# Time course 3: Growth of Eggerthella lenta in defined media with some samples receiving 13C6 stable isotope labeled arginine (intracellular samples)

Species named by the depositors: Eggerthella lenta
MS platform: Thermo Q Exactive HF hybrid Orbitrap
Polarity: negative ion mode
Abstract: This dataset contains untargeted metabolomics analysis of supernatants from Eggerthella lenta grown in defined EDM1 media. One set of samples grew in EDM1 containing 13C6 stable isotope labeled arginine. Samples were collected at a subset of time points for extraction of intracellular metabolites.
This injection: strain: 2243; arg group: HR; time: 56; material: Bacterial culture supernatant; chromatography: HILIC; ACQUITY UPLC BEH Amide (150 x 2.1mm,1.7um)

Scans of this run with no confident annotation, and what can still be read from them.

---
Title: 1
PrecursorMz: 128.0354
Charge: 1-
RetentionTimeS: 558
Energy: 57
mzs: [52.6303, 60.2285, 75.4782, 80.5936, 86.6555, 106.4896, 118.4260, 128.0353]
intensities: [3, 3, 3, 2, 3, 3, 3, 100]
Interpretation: The ion is C5H6NO3-. A better scan would help confirm this.

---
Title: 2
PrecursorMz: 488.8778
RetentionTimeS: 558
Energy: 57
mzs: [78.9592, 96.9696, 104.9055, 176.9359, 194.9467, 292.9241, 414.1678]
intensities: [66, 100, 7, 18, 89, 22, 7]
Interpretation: Reads as inorganic or metal-containing ion.

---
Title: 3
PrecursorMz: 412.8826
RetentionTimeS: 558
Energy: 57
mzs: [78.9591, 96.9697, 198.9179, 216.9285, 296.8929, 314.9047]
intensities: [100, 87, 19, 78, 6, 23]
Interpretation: Reads as inorganic or metal-containing ion.

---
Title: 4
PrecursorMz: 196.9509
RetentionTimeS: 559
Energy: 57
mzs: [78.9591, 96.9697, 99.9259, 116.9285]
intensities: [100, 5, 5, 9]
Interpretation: Reads as inorganic or metal-containing ion. The spectrum may be mixed.

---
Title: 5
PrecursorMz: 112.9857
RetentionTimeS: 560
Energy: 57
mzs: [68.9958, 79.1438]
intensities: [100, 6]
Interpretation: Likely Trifluoroacetic acid, O=C(O)C(F)(F)F (C2HF3O2, [M-H]-). Likely class: Carboxylic acids and derivatives. A better scan would help confirm this.
Chance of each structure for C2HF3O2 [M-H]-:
- Trifluoroacetic acid, O=C(O)C(F)(F)F 77%
- something else 23%

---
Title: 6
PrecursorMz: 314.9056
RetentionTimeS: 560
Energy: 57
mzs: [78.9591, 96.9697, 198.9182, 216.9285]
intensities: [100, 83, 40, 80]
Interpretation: Reads as inorganic or metal-containing ion.

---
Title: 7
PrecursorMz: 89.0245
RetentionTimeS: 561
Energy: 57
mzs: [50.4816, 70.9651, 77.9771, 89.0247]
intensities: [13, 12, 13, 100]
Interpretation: Tentative composition C3H5O3-. A better scan would help confirm this.

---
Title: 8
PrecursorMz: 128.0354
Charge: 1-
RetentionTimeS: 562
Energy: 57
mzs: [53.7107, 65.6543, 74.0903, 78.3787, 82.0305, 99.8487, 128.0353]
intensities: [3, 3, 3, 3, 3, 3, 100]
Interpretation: The ion is C5H6NO3-. A better scan would help confirm this.

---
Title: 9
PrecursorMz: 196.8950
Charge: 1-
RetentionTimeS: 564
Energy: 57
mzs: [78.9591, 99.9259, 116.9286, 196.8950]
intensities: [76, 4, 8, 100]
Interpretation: Reads as inorganic or metal-containing ion.

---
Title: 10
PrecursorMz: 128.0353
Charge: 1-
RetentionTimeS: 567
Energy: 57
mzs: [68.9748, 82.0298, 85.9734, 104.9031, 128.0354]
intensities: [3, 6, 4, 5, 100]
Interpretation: The ion is C5H6NO3-.

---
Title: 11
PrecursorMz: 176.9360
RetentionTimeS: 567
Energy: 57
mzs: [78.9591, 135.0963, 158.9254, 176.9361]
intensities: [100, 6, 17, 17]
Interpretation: Reads as inorganic or metal-containing ion. A better scan would help confirm this.

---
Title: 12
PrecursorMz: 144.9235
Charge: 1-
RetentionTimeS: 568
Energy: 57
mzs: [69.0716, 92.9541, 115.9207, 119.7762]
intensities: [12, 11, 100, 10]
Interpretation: Reads as inorganic or metal-containing ion. A better scan would help confirm this.

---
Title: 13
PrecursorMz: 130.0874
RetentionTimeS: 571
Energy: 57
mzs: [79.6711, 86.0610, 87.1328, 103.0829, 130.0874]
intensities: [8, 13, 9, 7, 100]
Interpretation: The ion is C6H12NO2-. A better scan would help confirm this.

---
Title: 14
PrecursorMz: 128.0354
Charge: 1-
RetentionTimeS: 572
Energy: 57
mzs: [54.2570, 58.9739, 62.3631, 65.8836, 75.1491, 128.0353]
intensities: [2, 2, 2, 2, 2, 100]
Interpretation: Tentative composition C5H6NO3-. A better scan would help confirm this.

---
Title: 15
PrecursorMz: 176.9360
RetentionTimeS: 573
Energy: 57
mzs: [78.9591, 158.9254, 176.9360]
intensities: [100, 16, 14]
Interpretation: Reads as inorganic or metal-containing ion. A better scan would help confirm this.
